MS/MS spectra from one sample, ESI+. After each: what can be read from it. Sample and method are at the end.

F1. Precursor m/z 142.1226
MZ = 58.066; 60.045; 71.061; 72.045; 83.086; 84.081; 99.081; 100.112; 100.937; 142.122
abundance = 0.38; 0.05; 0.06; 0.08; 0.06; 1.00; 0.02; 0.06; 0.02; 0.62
assignment = C3H8N+; C2H6NO+; -; C3H6NO+; C6H11+; C5H10N+; -; C6H14N+; -; C8H16NO+ (precursor)
Annotation: Likely formula C8H15NO ([M+H]+, ion C8H16NO+). Confidence 0.72. Observed at 429 s.

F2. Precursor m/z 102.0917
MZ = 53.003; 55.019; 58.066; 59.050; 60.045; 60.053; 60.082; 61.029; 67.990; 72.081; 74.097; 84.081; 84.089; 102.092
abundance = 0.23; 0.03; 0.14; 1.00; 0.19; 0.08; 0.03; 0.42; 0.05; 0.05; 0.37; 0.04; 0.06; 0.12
assignment = -; -; C3H8N+; C3H7O+; C2H6NO+; -; -; -; -; C4H10N+; C4H12N+; -; -; C5H12NO+ (precursor)
Annotation: Tentative composition C5H12NO+. Confidence 0.90. Observed at 425 s.

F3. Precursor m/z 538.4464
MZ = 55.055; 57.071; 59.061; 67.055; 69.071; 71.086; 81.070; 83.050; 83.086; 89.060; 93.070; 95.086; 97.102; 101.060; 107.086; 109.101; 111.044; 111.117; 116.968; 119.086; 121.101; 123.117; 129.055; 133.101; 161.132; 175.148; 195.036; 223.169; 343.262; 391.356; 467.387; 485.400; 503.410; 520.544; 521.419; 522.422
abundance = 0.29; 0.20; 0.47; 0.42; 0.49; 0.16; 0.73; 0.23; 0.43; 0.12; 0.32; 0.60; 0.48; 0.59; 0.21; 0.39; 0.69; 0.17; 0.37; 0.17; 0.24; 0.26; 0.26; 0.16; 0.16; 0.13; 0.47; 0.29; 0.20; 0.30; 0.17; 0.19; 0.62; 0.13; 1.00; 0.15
assignment = C4H7+; C4H9+; -; C5H7+; C5H9+; C5H11+; C6H9+; C5H7O+; C6H11+; -; C7H9+; C7H11+; C7H13+; C5H9O2+; C8H11+; C8H13+; C6H7O2+; C8H15+; -; C9H11+; C9H13+; C9H15+; C6H9O3+; C10H13+; C12H17+; C13H19+; -; -; -; -; -; C32H53O3+; C32H55O4+; -; -; -
Annotation: Tentative composition C32H60NO5+. A better scan would help confirm this. Confidence 0.71. Observed at 422 s.

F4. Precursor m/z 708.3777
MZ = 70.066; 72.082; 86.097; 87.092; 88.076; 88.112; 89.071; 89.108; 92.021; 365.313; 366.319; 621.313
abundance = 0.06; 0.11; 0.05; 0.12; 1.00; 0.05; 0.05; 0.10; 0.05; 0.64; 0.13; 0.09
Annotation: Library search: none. No confident formula. Low-mass fragments fit 89.108 C4H13N2+, 88.112 C5H14N+, 88.076 C4H10NO+, 87.092 C4H11N2+, 86.097 C5H12N+, 70.066 C4H8N+. Observed at 422 s.

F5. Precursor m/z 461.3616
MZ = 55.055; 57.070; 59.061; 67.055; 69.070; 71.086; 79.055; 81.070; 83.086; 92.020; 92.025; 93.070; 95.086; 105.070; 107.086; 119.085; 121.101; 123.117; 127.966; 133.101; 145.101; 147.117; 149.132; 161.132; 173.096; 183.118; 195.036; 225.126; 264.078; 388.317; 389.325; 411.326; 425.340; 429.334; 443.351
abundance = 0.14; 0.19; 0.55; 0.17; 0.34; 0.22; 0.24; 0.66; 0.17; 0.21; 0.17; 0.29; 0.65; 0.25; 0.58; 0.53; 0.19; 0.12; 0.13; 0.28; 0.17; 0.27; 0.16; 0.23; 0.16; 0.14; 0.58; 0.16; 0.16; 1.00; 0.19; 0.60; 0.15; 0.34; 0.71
assignment = C4H7+; C4H9+; -; C5H7+; C5H9+; C5H11+; C6H7+; C6H9+; C6H11+; -; C6H4O+•; C7H9+; C7H11+; C8H9+; C8H11+; C9H11+; C9H13+; C9H15+; -; C10H13+; C11H13+; C11H15+; C11H17+; C12H17+; C12H13O+; C14H15+; -; -; -; -; -; C28H43O2+; -; -; -
Annotation: Likely formula C29H48O4 ([M+H]+, ion C29H49O4+). Confidence 0.74. Observed at 422 s.
Possible structures for C29H48O4 [M+H]+ (probability): 0.08 Lexacalcitol, C=C1C(=CC=C2CCCC3(C)C2CCC3C(C)OCCCC(O)(CC)CC)CC(O)CC1O; 0.05 CC(=O)OC1CCC2(C)C3CCC4(C)C(C(C)CCCC(C)C)CCC4C3CC(=O)C2(O)C1; 0.87 not listed

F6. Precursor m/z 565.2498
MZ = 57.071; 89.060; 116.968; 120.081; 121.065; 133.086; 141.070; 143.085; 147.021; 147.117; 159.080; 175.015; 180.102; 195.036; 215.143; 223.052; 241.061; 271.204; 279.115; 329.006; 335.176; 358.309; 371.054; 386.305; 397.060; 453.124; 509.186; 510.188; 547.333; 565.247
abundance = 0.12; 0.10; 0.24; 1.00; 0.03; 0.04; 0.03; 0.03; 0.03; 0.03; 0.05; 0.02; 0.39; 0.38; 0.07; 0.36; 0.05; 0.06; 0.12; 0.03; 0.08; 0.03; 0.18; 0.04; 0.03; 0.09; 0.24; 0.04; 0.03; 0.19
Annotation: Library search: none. No confident formula. Low-mass fragments fit 120.081 C8H10N+, 89.060 C4H9O2+. Observed at 422 s.

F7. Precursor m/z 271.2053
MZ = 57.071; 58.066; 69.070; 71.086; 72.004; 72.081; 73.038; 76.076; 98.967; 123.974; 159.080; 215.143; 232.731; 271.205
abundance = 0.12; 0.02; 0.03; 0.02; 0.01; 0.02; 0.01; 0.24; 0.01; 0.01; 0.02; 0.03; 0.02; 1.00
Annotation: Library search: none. No confident formula. Neutral losses: C4H8 to 215.143. Low-mass fragments fit 71.086 C5H11+, 69.070 C5H9+, 58.066 C3H8N+. Observed at 421 s.

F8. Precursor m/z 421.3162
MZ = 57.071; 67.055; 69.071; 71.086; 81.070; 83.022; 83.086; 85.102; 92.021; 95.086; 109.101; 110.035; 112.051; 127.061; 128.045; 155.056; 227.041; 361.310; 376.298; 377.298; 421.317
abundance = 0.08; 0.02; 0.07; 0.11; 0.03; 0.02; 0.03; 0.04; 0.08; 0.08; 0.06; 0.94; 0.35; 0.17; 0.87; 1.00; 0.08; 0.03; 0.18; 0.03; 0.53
assignment = C4H9+; -; C5H9+; C5H11+; -; -; -; -; -; C7H11+; C8H13+; C4H4N3O+; C4H6N3O+; C4H7N4O+; C4H6N3O2+; C5H7N4O2+; -; -; C22H38N3O2+; -; C23H41N4O3+ (precursor)
Annotation: Tentative composition C23H41N4O3+. Confidence 0.61. Observed at 422 s.

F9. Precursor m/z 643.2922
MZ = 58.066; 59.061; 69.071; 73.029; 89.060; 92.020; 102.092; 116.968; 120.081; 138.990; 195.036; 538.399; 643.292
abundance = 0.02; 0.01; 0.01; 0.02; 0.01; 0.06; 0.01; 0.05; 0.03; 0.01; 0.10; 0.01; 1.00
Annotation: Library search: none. No confident formula. Low-mass fragments fit 120.081 C8H10N+, 102.092 C5H12NO+, 89.060 C4H9O2+, 73.029 C3H5O2+, 58.066 C3H8N+. Observed at 427 s.

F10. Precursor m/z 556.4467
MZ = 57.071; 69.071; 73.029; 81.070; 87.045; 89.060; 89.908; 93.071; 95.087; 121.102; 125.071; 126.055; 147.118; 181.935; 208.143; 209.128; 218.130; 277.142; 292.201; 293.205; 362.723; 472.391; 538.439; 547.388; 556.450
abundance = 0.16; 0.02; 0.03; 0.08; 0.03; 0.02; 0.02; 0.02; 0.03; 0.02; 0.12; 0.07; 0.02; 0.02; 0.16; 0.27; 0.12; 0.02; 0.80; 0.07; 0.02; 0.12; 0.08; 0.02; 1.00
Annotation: Tentative composition C34H58N3O3+. Another ion of the same compound would help confirm this. Observed at 424 s.

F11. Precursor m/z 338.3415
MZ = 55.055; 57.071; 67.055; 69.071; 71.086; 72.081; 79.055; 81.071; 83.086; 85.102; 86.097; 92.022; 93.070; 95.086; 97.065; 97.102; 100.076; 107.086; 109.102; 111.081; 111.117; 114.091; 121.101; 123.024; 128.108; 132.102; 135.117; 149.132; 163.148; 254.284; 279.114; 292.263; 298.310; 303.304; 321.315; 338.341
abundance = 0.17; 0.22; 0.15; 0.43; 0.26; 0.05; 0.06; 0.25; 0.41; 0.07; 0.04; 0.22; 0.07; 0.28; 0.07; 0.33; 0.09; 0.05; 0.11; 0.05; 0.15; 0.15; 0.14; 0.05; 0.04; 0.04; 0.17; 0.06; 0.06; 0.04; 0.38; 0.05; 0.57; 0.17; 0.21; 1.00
assignment = C4H7+; C4H9+; C5H7+; C5H9+; C5H11+; C4H10N+; C6H7+; C6H9+; C6H11+; C6H13+; C5H12N+; -; C7H9+; C7H11+; C6H9O+; C7H13+; C5H10NO+; C8H11+; C8H13+; C7H11O+; C8H15+; C6H12NO+; C9H13+; -; C7H14NO+; -; C10H15+; C11H17+; C12H19+; C17H36N+; -; -; C19H40NO+; -; C22H41O+; C22H44NO+ (precursor)
Annotation: Likely formula C22H43NO ([M+H]+, ion C22H44NO+). Likely class: Fatty Acyls. Confidence 0.76. Observed at 422 s.

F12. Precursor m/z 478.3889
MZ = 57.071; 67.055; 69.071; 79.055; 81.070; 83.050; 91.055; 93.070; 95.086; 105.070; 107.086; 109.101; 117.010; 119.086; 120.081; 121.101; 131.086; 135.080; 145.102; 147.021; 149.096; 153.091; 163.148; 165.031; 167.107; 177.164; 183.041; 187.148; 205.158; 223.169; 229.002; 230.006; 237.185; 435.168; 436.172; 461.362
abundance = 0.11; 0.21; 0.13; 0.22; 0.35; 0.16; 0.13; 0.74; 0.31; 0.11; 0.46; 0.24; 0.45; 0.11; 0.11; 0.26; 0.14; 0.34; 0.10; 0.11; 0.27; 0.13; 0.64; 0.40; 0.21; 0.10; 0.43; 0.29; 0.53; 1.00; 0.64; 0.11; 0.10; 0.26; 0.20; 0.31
assignment = C4H9+; C5H7+; C5H9+; C6H7+; C6H9+; C5H7O+; C7H7+; C7H9+; C7H11+; C8H9+; C8H11+; C8H13+; -; C9H11+; -; C9H13+; C10H11+; C9H11O+; C11H13+; -; C10H13O+; C9H13O2+; C12H19+; -; C10H15O2+; C13H21+; -; C14H19+; C14H21O+; -; -; -; C15H25O2+; -; -; -
Annotation: Tentative composition C29H52NO4+. Confidence 0.74. Observed at 423 s.

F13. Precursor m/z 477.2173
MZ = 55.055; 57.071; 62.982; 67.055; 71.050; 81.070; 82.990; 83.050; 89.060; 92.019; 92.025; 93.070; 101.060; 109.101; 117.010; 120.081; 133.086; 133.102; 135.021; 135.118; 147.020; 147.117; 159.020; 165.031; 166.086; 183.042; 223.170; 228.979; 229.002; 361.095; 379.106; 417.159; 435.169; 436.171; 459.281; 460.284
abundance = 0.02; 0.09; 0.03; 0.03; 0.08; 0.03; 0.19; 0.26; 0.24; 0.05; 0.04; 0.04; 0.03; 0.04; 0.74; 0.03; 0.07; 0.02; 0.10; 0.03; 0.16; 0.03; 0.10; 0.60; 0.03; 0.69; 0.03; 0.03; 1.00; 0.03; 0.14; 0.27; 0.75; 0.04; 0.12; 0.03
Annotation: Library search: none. No confident formula. Low-mass fragments fit 133.086 C6H13O3+, 89.060 C4H9O2+, 83.050 C5H7O+, 71.050 C4H7O+. Observed at 422 s.

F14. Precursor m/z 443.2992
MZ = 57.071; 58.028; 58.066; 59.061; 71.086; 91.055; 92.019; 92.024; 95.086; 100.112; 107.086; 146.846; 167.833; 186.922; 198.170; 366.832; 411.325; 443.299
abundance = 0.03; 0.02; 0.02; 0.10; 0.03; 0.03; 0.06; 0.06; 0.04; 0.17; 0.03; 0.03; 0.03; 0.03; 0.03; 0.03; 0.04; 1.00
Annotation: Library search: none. No confident formula. Low-mass fragments fit 107.086 C8H11+, 100.112 C6H14N+, 95.086 C7H11+, 92.024 C4H2N3+, 91.055 C7H7+, 71.086 C5H11+, 59.061 C2H7N2+. Observed at 424 s.

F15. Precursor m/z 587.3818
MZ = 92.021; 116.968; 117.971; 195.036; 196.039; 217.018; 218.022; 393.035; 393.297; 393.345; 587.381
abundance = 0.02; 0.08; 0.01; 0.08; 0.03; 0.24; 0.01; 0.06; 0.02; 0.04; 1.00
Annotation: Ion formula C35H52N2NaO4+; adduct and structure open. Another ion of the same compound would help confirm this. Observed at 427 s.

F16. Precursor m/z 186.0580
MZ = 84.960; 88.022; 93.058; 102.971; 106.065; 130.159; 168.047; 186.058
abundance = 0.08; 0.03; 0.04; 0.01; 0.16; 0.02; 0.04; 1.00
assignment = -; C3H6NS+; C6H7N+•; -; C7H8N+; -; C8H10NOS+; C8H12NO2S+ (precursor)
Annotation: Tentative composition C8H12NO2S+. Confidence 0.62. Observed at 424 s.

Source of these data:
Organism: Homo sapiens
Mass spectrometer: Q-Exactive MS
Study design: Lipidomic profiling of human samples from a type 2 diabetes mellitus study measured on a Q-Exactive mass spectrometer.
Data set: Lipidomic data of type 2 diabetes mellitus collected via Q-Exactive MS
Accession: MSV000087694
